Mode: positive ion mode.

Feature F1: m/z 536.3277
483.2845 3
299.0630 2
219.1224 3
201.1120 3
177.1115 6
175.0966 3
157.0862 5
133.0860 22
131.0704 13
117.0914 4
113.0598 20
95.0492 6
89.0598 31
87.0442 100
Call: Ion C22H50NO13+, likely [M+NH4]+ of C22H46O13; structure open. Class: Organooxygen compounds. Elutes at 4.1 min.
Assigned peaks: 87.0442 = C4H7O2+; 89.0598 = C4H9O2+; 95.0492 = C6H7O+; 113.0598 = C6H9O2+; 117.0914 = C6H13O2+; 131.0704 = C6H11O3+; 133.0860 = C6H13O3+; 157.0862 = C8H13O3+; 177.1115 = C8H17O4+

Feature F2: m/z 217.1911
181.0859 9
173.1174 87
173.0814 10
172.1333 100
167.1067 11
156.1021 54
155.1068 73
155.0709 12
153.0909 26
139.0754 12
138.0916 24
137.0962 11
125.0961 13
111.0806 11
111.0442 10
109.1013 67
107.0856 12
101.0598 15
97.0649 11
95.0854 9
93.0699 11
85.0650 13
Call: The ion at 109.1013 would be the monomer if this is a proton-bound dimer. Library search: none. No formula scored well. Precursor loses C2H7N to 172.1333. Small ions: 172.1333 C9H18NO2+, 109.1013 C8H13+, 101.0598 C5H9O2+, 95.0854 C7H11+, 85.0650 C5H9O+. Elutes at 4.1 min.

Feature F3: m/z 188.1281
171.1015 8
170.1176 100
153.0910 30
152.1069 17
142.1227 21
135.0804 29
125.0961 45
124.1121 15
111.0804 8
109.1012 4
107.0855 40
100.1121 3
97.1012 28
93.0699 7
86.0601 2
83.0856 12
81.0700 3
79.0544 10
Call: Tentatively 9-amino-9-oxononanoic acid, NC(=O)CCCCCCCC(=O)O (C9H17NO3, [M+H]+). Class: Fatty Acyls. Elutes at 4.1 min.
Assigned peaks: 79.0544 = C6H7+; 83.0856 = C6H11+; 93.0699 = C7H9+ (loss of C2H9NO3); 97.1012 = C7H13+ (loss of C2H5NO3); 107.0855 = C8H11+ (loss of CH7NO3); 109.1012 = C8H13+ (loss of CH5NO3); 111.0804 = C7H11O+ (loss of C2H7NO2); 124.1121 = C8H14N+ (loss of CH2O2 + H2O); 125.0961 = C8H13O+ (loss of CH5NO2); 135.0804 = C9H11O+ (loss of 2 H2O + NH3); 142.1227 = C8H16NO+ (loss of CH2O2); 152.1069 = C9H14NO+ (loss of 2 H2O); 153.0910 = C9H13O2+ (loss of H2O + NH3); 170.1176 = C9H16NO2+ (loss of H2O); 171.1015 = C9H15O3+ (loss of NH3)
Candidates for C9H17NO3 [M+H]+, with the chance of each: 9-amino-9-oxononanoic acid, NC(=O)CCCCCCCC(=O)O, p=0.53; 8-amino-7-oxononanoic acid, CC(N)C(=O)CCCCCC(=O)O, p=0.07; 8-amino-2-methyl-8-oxooctanoic acid, CC(CCCCCC(N)=O)C(=O)O, p=0.05; something else, p=0.35

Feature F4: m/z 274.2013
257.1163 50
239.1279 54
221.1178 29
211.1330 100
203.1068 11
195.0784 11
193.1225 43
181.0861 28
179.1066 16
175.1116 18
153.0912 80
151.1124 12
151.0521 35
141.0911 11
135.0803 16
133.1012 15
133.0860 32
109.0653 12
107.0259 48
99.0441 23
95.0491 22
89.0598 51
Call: Ion C14H28NO4+, likely [M+NH4]+ of C14H24O4; structure open. Elutes at 4.2 min.
Assigned peaks: 95.0491 = C6H7O+; 99.0441 = C5H7O2+; 109.0653 = C7H9O+; 133.1012 = C10H13+; 135.0803 = C9H11O+; 141.0911 = C8H13O2+; 175.1116 = C12H15O+ (loss of C2H13NO3); 179.1066 = C11H15O2+ (loss of C3H13NO2); 193.1225 = C12H17O2+ (loss of C2H11NO2); 211.1330 = C12H19O3+ (loss of C2H9NO)

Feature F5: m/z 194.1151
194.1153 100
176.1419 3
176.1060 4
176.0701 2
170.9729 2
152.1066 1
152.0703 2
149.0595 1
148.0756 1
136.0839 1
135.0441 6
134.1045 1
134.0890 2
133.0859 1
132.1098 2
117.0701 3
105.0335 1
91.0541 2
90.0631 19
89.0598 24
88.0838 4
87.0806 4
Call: Composition C9H17NNaO2+; not identified further. Another ion of the same compound would help confirm this. Elutes at 4.2 min.

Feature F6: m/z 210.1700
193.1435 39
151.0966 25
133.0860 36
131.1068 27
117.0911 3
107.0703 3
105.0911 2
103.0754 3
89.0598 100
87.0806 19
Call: Tentatively 2-[2-(2-Propoxyethoxy)ethoxy]ethanol, CCCOCCOCCOCCO (C9H20O4, [M+NH4]+). Class: Organooxygen compounds. Elutes at 4.2 min.
Assigned peaks: 87.0806 = C5H11O+; 89.0598 = C4H9O2+; 131.1068 = C7H15O2+ (loss of C2H9NO2); 133.0860 = C6H13O3+ (loss of C3H11NO); 151.0966 = C6H15O4+ (loss of C3H9N); 193.1435 = C9H21O4+ (loss of NH3)
Candidates for C9H20O4 [M+NH4]+, with the chance of each: 2-[2-(2-Propoxyethoxy)ethoxy]ethanol, CCCOCCOCCOCCO, p=0.69; something else, p=0.31

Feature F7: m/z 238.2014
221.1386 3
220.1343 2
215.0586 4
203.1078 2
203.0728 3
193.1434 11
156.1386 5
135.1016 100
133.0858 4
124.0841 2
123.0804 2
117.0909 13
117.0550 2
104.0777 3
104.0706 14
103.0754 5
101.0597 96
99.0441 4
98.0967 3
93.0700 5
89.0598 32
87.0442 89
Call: Tentative composition C11H28NO4+. The call may need more than this one scan. Elutes at 4.2 min.
Assigned peaks: 87.0442 = C4H7O2+; 89.0598 = C4H9O2+; 93.0700 = C7H9+; 99.0441 = C5H7O2+; 101.0597 = C5H9O2+; 103.0754 = C5H11O2+; 117.0909 = C6H13O2+; 135.1016 = C6H15O3+; 156.1386 = C9H18NO+ (loss of C2H10O3); 193.1434 = C9H21O4+ (loss of C2H7N)

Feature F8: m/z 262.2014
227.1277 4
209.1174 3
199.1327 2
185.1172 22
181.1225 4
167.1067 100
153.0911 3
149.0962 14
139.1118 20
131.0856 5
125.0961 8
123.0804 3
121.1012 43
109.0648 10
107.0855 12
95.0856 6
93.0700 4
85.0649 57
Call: Ion C13H28NO4+, likely [M+NH4]+ of C13H24O4; structure open. Elutes at 4.3 min.
Assigned peaks: 85.0649 = C5H9O+; 95.0856 = C7H11+; 107.0855 = C8H11+; 109.0648 = C7H9O+; 125.0961 = C8H13O+; 131.0856 = C10H11+; 139.1118 = C9H15O+; 149.0962 = C10H13O+; 167.1067 = C10H15O2+ (loss of C3H13NO2); 185.1172 = C10H17O3+ (loss of C3H11NO)

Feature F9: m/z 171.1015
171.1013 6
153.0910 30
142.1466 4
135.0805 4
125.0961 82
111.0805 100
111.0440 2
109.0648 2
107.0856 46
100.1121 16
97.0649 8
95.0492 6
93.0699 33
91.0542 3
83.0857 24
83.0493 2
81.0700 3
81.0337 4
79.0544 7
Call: Ion C9H15O3+, likely [M+H]+ of C9H14O3; structure open. Class: Lactones. Elutes at 4.3 min.
Assigned peaks: 79.0544 = C6H7+ (loss of C3H8O3); 83.0857 = C6H11+ (loss of C3H4O3); 93.0699 = C7H9+ (loss of C2H6O3); 95.0492 = C6H7O+ (loss of C3H8O2); 97.0649 = C6H9O+ (loss of C3H6O2); 107.0856 = C8H11+ (loss of CH2O2 + H2O); 111.0805 = C7H11O+ (loss of C2H4O2); 125.0961 = C8H13O+ (loss of CH2O2); 153.0910 = C9H13O2+ (loss of H2O); 171.1013 = C9H15O3+ precursor

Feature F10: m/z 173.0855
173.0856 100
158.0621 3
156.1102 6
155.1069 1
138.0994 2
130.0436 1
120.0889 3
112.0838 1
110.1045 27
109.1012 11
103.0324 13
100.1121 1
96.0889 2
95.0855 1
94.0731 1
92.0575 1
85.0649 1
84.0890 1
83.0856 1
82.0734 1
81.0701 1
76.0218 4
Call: Tentative composition C6H13N4S+. Elutes at 4.4 min.

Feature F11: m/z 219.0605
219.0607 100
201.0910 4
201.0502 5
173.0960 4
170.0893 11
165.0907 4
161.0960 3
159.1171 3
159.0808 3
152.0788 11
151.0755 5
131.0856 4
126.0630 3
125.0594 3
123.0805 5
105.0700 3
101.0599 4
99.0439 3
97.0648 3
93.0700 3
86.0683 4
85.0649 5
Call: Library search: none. No formula scored well. Precursor loses H2O to 201.0502. Small ions: 131.0856 C10H11+, 105.0700 C8H9+, 93.0700 C7H9+. Elutes at 4.4 min.

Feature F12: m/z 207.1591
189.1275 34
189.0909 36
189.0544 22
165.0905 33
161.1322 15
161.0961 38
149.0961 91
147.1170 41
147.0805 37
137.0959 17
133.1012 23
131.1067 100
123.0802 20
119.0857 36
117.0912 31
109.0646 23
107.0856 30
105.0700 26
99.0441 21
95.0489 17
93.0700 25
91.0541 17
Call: Ion C10H23O4+, likely [M+H]+ of C10H22O4; structure open. Elutes at 4.5 min.

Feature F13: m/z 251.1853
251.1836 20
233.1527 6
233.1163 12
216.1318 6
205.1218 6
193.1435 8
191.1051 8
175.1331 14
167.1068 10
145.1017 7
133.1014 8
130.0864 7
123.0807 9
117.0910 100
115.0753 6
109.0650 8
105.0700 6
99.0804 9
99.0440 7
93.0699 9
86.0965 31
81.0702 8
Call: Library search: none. No formula scored well. Small ions: 117.0910 C6H13O2+, 86.0965 C5H12N+. Often a marker: 86.0965 (leucine or isoleucine immonium); isomers are possible. Elutes at 4.5 min.

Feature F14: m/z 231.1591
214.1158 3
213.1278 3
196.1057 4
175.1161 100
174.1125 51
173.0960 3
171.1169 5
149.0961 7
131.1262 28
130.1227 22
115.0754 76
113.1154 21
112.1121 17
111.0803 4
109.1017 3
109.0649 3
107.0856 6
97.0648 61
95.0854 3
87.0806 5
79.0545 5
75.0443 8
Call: Composition C12H23O4+; not identified further. A better scan would help confirm this. Much of the strong signal is not assigned to this ion. Elutes at 4.5 min.

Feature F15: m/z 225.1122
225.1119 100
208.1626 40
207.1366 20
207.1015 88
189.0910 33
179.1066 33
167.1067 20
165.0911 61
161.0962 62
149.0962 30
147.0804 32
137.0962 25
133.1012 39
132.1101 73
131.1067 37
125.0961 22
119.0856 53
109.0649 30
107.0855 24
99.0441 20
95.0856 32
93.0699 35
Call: Ion C12H17O4+, likely [M+H]+ of C12H16O4; structure open. Elutes at 4.6 min.
Assigned peaks: 93.0699 = C7H9+; 95.0856 = C7H11+; 99.0441 = C5H7O2+; 107.0855 = C8H11+; 109.0649 = C7H9O+; 119.0856 = C9H11+; 125.0961 = C8H13O+; 133.1012 = C10H13+ (loss of C2H4O4); 137.0962 = C9H13O+ (loss of C3H4O3); 147.0804 = C10H11O+ (loss of C2H6O3); 149.0962 = C10H13O+ (loss of C2H4O3); 161.0962 = C11H13O+ (loss of CH2O2 + H2O); 165.0911 = C10H13O2+ (loss of C2H4O2); 167.1067 = C10H15O2+ (loss of C2H2O2); 179.1066 = C11H15O2+ (loss of CH2O2); 189.0910 = C12H13O2+ (loss of 2 H2O); 207.1015 = C12H15O3+ (loss of H2O); 225.1119 = C12H17O4+ precursor

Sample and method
Source given for the study: environmental samples
Instrument: Q Exactive
Study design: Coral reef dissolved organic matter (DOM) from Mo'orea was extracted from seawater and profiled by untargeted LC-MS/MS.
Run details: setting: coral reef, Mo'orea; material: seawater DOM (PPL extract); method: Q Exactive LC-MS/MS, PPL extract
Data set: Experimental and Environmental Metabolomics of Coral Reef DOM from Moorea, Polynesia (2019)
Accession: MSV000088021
